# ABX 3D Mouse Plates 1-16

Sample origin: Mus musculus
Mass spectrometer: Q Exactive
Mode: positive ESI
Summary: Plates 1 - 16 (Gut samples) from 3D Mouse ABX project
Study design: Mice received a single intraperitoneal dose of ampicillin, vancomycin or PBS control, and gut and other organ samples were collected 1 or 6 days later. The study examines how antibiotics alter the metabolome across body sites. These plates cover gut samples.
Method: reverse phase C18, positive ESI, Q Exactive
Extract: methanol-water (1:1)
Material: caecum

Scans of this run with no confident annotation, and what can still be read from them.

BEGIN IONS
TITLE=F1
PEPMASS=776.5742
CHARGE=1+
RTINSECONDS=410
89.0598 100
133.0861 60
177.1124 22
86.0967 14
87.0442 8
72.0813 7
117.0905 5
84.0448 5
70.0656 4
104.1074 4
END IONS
Ion formula probably C38H82NO14+. Estimated probability 0.59.
Peak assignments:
87.0442 C4H7O2+
89.0598 C4H9O2+
117.0905 C6H13O2+
133.0861 C6H13O3+
177.1124 C8H17O4+
Possible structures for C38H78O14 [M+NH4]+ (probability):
CCCCCCCCCCCCOCCOCCOCCOCCOCCOCCOCCOCCOCCOCCOCCOCCOCCO, p=0.46
other, p=0.54

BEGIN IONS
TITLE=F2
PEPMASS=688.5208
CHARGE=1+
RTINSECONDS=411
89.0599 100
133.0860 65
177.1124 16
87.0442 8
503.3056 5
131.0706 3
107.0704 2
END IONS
C34H74NO12+; most likely C34H70O12 as [M+NH4]+. No structure assigned. Estimated probability 0.88.
Peak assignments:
87.0442 C4H7O2+
89.0599 C4H9O2+
133.0860 C6H13O3+
177.1124 C8H17O4+
503.3056 C22H47O12+ loss of C12H27N
Possible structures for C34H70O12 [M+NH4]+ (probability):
CCCCCCCCCCCCOCCOCCOCCOCCOCCOCCOCCOCCOCCOCCOCCO, p=0.36
CCCCCCCCCCC(C)OCCOCCOCCOCCOCCOCCOCCOCCOCCOCCOCCO (in silico), p=0.04
other, p=0.60

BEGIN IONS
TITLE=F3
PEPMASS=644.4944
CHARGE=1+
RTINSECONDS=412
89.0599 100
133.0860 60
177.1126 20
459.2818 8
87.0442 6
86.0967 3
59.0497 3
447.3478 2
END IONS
C32H70NO11+; most likely C32H66O11 as [M+NH4]+. No structure assigned. Estimated probability 0.89.
Peak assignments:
87.0442 C4H7O2+
89.0599 C4H9O2+
133.0860 C6H13O3+
177.1126 C8H17O4+
459.2818 C20H43O11+ loss of C12H27N
Possible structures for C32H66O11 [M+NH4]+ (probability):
CCCCCCCCCCCCOCCOCCOCCOCCOCCOCCOCCOCCOCCOCCO, p=0.37
CC(C)CC(C)CC(CC(C)C)OCCOCCOCCOCCOCCOCCOCCOCCOCCOCCO, p=0.06
CCCCCCCCCCC(C)OCCOCCOCCOCCOCCOCCOCCOCCOCCOCCO (in silico), p=0.04
other, p=0.53

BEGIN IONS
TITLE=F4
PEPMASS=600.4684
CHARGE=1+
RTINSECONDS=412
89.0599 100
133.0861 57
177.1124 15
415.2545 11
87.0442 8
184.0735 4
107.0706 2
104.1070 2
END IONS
Likely Polidocanol, CCCCCCCCCCCCOCCOCCOCCOCCOCCOCCOCCOCCOCCO or a close isomer (C30H62O10, [M+NH4]+). Class: Organooxygen compounds. Estimated probability 0.86.
Peak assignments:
87.0442 C4H7O2+
89.0599 C4H9O2+
133.0861 C6H13O3+
177.1124 C8H17O4+
415.2545 C18H39O10+ loss of C12H27N
Possible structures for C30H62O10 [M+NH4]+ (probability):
Polidocanol, CCCCCCCCCCCCOCCOCCOCCOCCOCCOCCOCCOCCOCCO, p=0.86
other, p=0.14

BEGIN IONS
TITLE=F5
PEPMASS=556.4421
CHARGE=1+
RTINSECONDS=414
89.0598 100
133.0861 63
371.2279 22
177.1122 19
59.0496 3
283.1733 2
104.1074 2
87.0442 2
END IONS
Likely Octaethylene glycol monododecyl ether, CCCCCCCCCCCCOCCOCCOCCOCCOCCOCCOCCOCCO or a close isomer (C28H58O9, [M+NH4]+). Class: Organooxygen compounds. Estimated probability 0.74.
Peak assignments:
89.0598 C4H9O2+
133.0861 C6H13O3+
177.1122 C8H17O4+
371.2279 C16H35O9+ loss of C12H27N
Possible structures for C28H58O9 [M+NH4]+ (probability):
Octaethylene glycol monododecyl ether, CCCCCCCCCCCCOCCOCCOCCOCCOCCOCCOCCOCCO, p=0.74
other, p=0.26

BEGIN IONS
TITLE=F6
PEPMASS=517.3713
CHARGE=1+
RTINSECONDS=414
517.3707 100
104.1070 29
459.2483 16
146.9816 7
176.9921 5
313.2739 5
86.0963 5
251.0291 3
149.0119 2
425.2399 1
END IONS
Fragments with one fitting formula: 104.1070 C5H14NO+, 86.0963 C5H12N+. Commonly read as 104.1070 (choline), 86.0963 (leucine or isoleucine immonium), though other structures fit. Formula: undetermined. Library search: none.

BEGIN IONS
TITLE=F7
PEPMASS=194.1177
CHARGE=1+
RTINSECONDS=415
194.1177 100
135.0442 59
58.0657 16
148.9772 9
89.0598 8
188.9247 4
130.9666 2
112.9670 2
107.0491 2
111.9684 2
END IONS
Tentatively (4-carboxyphenyl)methyl-trimethylazanium, C[N+](C)(C)Cc1ccc(C(=O)O)cc1 (C11H16NO2, [M]+). Estimated probability 0.56.
Peak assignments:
58.0657 C3H8N+ loss of C8H8O2
135.0442 C8H7O2+ loss of C3H9N
194.1177 C11H16NO2+ precursor
Possible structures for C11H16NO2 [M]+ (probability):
(4-carboxyphenyl)methyl-trimethylazanium, C[N+](C)(C)Cc1ccc(C(=O)O)cc1, p=0.56
(3-carboxyphenyl)methyl-trimethylazanium, C[N+](C)(C)Cc1cccc(C(=O)O)c1, p=0.06
other, p=0.38

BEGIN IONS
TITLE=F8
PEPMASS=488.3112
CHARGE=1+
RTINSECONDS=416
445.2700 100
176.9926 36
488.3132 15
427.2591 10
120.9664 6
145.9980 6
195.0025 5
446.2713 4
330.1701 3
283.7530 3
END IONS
Probably LPE O-18:1, C23H48NO6P, as [M+Na]+. Estimated probability 0.71.
Peak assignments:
145.9980 C2H6NNaO3P+
176.9926 C3H7NaO5P+
195.0025 C3H9NaO6P+
427.2591 C21H41NaO5P+ loss of C2H7NO
445.2700 C21H43NaO6P+ loss of C2H5N
488.3132 C23H48NNaO6P+ precursor

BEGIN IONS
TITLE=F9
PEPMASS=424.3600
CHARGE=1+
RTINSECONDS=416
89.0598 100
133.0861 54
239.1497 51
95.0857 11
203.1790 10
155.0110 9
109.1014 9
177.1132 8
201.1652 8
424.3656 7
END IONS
Fragments with one fitting formula: 133.0861 C6H13O3+, 109.1014 C8H13+, 95.0857 C7H11+, 89.0598 C4H9O2+. Commonly read as 133.0861 (polyethylene glycol unit), 89.0598 (polyethylene glycol unit), though other structures fit. Formula: undetermined. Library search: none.

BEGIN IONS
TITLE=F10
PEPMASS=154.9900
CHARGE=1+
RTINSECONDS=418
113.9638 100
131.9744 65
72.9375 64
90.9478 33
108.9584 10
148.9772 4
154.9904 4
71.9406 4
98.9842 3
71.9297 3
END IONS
Likely inorganic or metal-containing ion. Estimated probability 0.80.

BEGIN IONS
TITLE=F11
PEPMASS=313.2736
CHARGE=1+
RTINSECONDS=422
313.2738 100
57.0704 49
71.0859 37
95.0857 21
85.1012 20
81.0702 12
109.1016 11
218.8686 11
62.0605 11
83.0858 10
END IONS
Probably MG 16:0, C19H38O4, as [M+H-H2O]+. Estimated probability 0.82.
Peak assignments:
57.0704 C4H9+
71.0859 C5H11+
81.0702 C6H9+
83.0858 C6H11+
85.1012 C6H13+
95.0857 C7H11+
109.1016 C8H13+
313.2738 C19H37O3+ precursor

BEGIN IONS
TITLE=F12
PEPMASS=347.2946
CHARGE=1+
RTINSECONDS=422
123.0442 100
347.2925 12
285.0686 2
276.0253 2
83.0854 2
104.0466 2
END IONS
Ion formula probably C23H39O2+. Estimated probability 0.83.
Peak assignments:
123.0442 C7H7O2+
347.2925 C23H39O2+ precursor
Possible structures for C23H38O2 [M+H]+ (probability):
4-[(Z)-heptadec-10-enyl]benzene-1,2-diol, CCCCCCC=CCCCCCCCCCc1ccc(O)c(O)c1, p=0.08
4-heptadec-8-enylbenzene-1,2-diol, CCCCCCCCC=CCCCCCCCc1ccc(O)c(O)c1, p=0.08
CCC=CCCCCCCCCCCCCCc1ccc(O)c(O)c1 (in silico), p=0.04
CCCCC=CCCCCCCCCCCCc1ccc(O)c(O)c1 (in silico), p=0.03
other, p=0.77

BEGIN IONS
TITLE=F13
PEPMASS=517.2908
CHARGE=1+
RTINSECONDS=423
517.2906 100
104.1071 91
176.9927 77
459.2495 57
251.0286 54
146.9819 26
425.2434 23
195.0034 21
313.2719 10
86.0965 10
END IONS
Fragments with one fitting formula: 104.1071 C5H14NO+, 86.0965 C5H12N+. Commonly read as 104.1071 (choline), though other structures fit. Formula: undetermined. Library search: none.

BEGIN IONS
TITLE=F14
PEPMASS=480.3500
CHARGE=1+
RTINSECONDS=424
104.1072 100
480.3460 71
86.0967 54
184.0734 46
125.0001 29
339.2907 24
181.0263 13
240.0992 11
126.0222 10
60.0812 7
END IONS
Fragments with one fitting formula: 104.1072 C5H14NO+, 86.0967 C5H12N+, 60.0812 C3H10N+. Commonly read as 104.1072 (choline), though other structures fit. Formula: undetermined. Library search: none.

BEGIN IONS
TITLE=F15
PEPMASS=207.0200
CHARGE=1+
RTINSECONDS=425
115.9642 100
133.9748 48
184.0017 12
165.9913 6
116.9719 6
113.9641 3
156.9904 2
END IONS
Likely inorganic or metal-containing ion. This scan alone may not settle the call. Estimated probability 0.78.

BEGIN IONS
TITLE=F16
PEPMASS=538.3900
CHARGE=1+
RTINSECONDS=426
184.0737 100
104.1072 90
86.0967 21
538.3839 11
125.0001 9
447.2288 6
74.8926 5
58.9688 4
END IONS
Tentatively the lipid LPC 19:0 (C27H56NO7P, [M+H]+). Estimated probability 0.56.
Peak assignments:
86.0967 C5H12N+
104.1072 C5H14NO+
125.0001 C2H6O4P+
184.0737 C5H15NO4P+
538.3839 C27H57NO7P+ precursor

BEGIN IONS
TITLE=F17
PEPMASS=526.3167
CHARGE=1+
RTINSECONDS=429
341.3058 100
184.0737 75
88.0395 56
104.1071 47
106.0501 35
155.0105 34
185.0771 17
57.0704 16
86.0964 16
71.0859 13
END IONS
Tentatively the lipid LPS 18:0 (C24H48NO9P, [M+H]+). Estimated probability 0.92.
Peak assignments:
57.0704 C4H9+
71.0859 C5H11+
86.0964 C5H12N+
88.0395 C3H6NO2+
104.1071 C5H14NO+
106.0501 C3H8NO3+
155.0105 C3H8O5P+
184.0737 C5H15NO4P+
341.3058 C21H41O3+ loss of C3H8NO6P

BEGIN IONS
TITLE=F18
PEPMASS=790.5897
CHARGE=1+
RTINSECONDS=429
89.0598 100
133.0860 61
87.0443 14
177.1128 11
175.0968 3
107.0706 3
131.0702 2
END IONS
Ion formula probably C39H84NO14+. Estimated probability 0.58.
Peak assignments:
87.0443 C4H7O2+
89.0598 C4H9O2+
133.0860 C6H13O3+
177.1128 C8H17O4+
Possible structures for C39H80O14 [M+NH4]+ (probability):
CCCCCCCCCCCCCOCCOCCOCCOCCOCCOCCOCCOCCOCCOCCOCCOCCOCCO, p=0.47
other, p=0.53

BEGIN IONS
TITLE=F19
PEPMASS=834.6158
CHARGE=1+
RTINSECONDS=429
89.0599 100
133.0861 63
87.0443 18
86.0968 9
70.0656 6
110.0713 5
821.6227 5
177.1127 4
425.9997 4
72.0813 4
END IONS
Tentatively CCCCCCCCCCCCCOCCOCCOCCOCCOCCOCCOCCOCCOCCOCCOCCOCCOCCOCCO or a related isomer (C41H84O15, [M+NH4]+). Estimated probability 0.67.
Peak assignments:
87.0443 C4H7O2+
89.0599 C4H9O2+
133.0861 C6H13O3+
177.1127 C8H17O4+
Possible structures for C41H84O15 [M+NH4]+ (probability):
CCCCCCCCCCCCCOCCOCCOCCOCCOCCOCCOCCOCCOCCOCCOCCOCCOCCOCCO, p=0.67
other, p=0.33

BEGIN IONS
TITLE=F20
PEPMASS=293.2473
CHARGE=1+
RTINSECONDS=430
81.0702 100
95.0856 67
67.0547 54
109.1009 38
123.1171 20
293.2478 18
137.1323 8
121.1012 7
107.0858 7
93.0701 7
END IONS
Tentatively the lipid FA 18:3 methyl ester (C19H32O2, [M+H]+). Estimated probability 0.54.
Peak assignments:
67.0547 C5H7+
81.0702 C6H9+
93.0701 C7H9+
95.0856 C7H11+ loss of C12H22O2
107.0858 C8H11+ loss of C11H22O2
109.1009 C8H13+ loss of C11H20O2
121.1012 C9H13+ loss of C10H20O2
123.1171 C9H15+ loss of C10H18O2
137.1323 C10H17+ loss of C9H16O2
293.2478 C19H33O2+ precursor

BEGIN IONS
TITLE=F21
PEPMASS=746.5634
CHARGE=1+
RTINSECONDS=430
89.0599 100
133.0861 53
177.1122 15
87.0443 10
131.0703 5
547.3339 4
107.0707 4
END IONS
Ion formula probably C37H80NO13+. Class: Organooxygen compounds. Estimated probability 0.66.
Peak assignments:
87.0443 C4H7O2+
89.0599 C4H9O2+
131.0703 C6H11O3+
133.0861 C6H13O3+
177.1122 C8H17O4+
Possible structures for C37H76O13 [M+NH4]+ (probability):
CCCCCCCCCCCCCOCCOCCOCCOCCOCCOCCOCCOCCOCCOCCOCCOCCO, p=0.16
CCCCCCCCCCCC(C)OCCOCCOCCOCCOCCOCCOCCOCCOCCOCCOCCOCCO (in silico), p=0.06
other, p=0.78

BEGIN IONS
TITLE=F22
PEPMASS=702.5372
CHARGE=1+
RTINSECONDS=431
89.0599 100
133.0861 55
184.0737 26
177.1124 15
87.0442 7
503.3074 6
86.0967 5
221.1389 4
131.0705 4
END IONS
C35H76NO12+; most likely C35H72O12 as [M+NH4]+. No structure assigned. Estimated probability 0.85.
Peak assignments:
87.0442 C4H7O2+
89.0599 C4H9O2+
133.0861 C6H13O3+
177.1124 C8H17O4+
184.0737 C9H12O4+•
221.1389 C10H21O5+
503.3074 C22H47O12+ loss of C13H29N
Possible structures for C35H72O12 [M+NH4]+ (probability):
CCCCCCCCCCCCCOCCOCCOCCOCCOCCOCCOCCOCCOCCOCCOCCO, p=0.46
CC(C)CCCCCCCCCCOCCOCCOCCOCCOCCOCCOCCOCCOCCOCCOCCO, p=0.04
other, p=0.50

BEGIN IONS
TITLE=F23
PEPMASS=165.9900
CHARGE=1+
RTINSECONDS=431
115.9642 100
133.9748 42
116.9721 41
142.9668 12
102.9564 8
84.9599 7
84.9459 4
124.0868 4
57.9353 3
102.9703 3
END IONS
Likely inorganic or metal-containing ion. Estimated probability 0.80.

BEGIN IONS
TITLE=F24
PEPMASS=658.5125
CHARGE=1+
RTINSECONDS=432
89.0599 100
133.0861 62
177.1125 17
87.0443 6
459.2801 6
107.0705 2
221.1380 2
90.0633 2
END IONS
C33H72NO11+; most likely C33H68O11 as [M+NH4]+. No structure assigned. Estimated probability 0.78.
Peak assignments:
87.0443 C4H7O2+
89.0599 C4H9O2+
133.0861 C6H13O3+
177.1125 C8H17O4+
459.2801 C20H43O11+ loss of C13H29N
Possible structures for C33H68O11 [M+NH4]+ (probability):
C13-Alcohol-10-ethoxylate, CCCCCCCCCCCCCOCCOCCOCCOCCOCCOCCOCCOCCOCCOCCO, p=0.23
CCCCCCCCCCCC(C)OCCOCCOCCOCCOCCOCCOCCOCCOCCOCCO, p=0.20
CC(C)CCCCCCCCCCOCCOCCOCCOCCOCCOCCOCCOCCOCCOCCO, p=0.05
other, p=0.52

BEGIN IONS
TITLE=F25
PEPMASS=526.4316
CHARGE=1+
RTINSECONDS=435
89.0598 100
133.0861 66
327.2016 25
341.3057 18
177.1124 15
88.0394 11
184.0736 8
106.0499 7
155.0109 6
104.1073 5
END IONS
C27H60NO8+; most likely C27H56O8 as [M+NH4]+. No structure assigned. Estimated probability 0.80.
Peak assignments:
327.2016 C14H31O8+ loss of C13H29N
Possible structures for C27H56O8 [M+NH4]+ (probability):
CCCCCCCCCCCCCOCCOCCOCCOCCOCCOCCOCCO, p=0.22
CCCCCCCCCCCC(C)OCCOCCOCCOCCOCCOCCOCCO (in silico), p=0.06
CC(C)CCCCCCCCCCOCCOCCOCCOCCOCCOCCOCCO, p=0.04
other, p=0.68

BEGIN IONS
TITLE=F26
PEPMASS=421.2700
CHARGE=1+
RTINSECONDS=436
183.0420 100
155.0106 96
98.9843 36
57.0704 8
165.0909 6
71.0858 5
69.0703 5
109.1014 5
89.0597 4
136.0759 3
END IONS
Ion formula probably C21H42O6P+. Estimated probability 0.58.
Peak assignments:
57.0704 C4H9+
69.0703 C5H9+
71.0858 C5H11+
98.9843 H4O4P+
109.1014 C8H13+
155.0106 C3H8O5P+
165.0909 C10H13O2+
183.0420 C5H12O5P+

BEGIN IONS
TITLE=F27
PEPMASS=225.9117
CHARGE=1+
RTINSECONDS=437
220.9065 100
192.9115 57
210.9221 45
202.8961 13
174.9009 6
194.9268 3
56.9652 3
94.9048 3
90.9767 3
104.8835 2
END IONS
Likely inorganic or metal-containing ion. Estimated probability 0.80.

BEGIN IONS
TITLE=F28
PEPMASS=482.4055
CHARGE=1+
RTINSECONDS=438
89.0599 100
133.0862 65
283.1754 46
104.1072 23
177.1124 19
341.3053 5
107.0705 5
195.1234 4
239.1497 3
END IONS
Ion formula probably C25H56NO7+. Estimated probability 0.76.
Peak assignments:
107.0705 C4H11O3+
283.1754 C12H27O7+ loss of C13H29N

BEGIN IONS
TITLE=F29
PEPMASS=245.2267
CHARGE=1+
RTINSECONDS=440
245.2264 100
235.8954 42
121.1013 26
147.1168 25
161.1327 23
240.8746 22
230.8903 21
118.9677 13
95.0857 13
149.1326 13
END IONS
The ion is C18H29+. Estimated probability 0.96.
Peak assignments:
95.0857 C7H11+ loss of C11H18
121.1013 C9H13+ loss of C9H16
147.1168 C11H15+ loss of C7H14
149.1326 C11H17+ loss of C7H12
161.1327 C12H17+ loss of C6H12
245.2264 C18H29+ precursor
Possible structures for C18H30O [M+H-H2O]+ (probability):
octadeca-7,9,12,15-tetraen-6-ol, CCC=CCC=CCC=CC=CC(O)CCCCC, p=0.14
octadeca-4,6,9,12-tetraen-3-ol, CCCCCC=CCC=CCC=CC=CC(O)CC, p=0.09
other, p=0.77

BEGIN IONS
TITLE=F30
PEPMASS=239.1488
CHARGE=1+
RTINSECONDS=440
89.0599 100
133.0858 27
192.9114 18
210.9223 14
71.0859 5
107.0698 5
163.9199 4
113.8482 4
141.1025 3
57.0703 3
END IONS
[M+H]+ of C10H22O6, probably pentaethylene glycol, OCCOCCOCCOCCOCCO. Estimated probability 0.86.
Peak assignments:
71.0859 C5H11+ loss of C5H12O6
89.0599 C4H9O2+ loss of C6H14O4
107.0698 C4H11O3+ loss of C6H12O3
133.0858 C6H13O3+ loss of C4H10O3
Possible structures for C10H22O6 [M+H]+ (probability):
pentaethylene glycol, OCCOCCOCCOCCOCCO, p=0.86
other, p=0.14

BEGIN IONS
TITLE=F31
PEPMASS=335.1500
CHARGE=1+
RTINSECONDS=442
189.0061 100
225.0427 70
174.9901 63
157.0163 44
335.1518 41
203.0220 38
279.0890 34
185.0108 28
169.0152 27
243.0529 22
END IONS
Reads as nickel adduct ion (NiC16H27N3O+). Estimated probability 0.84.

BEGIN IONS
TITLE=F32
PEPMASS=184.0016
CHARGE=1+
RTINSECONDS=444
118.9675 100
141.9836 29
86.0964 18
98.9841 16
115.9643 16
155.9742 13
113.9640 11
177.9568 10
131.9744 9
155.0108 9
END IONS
Likely inorganic or metal-containing ion. Estimated probability 0.80.

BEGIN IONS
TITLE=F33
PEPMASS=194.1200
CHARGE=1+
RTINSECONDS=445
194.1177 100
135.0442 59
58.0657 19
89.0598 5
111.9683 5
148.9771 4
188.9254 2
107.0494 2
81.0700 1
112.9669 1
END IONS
C11H16NO2+; most likely C11H15NO2 as [M+H]+. No structure assigned. Estimated probability 0.86.
Peak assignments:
58.0657 C3H8N+ loss of C8H8O2
135.0442 C8H7O2+ loss of C3H9N
194.1177 C11H16NO2+ precursor
Possible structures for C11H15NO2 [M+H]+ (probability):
Butyl 4-aminobenzoate, CCCCOC(=O)c1ccc(N)cc1, p=0.35
pentyl pyridine-4-carboxylate, CCCCCOC(=O)c1ccncc1, p=0.04
other, p=0.61

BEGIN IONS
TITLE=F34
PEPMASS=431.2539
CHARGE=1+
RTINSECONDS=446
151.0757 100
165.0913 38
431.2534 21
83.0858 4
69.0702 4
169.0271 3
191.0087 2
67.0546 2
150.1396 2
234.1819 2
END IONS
Ion formula probably C24H35N2O5+. This scan alone may not settle the call. Estimated probability 0.85.
Peak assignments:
151.0757 C9H11O2+
165.0913 C10H13O2+
431.2534 C24H35N2O5+ precursor
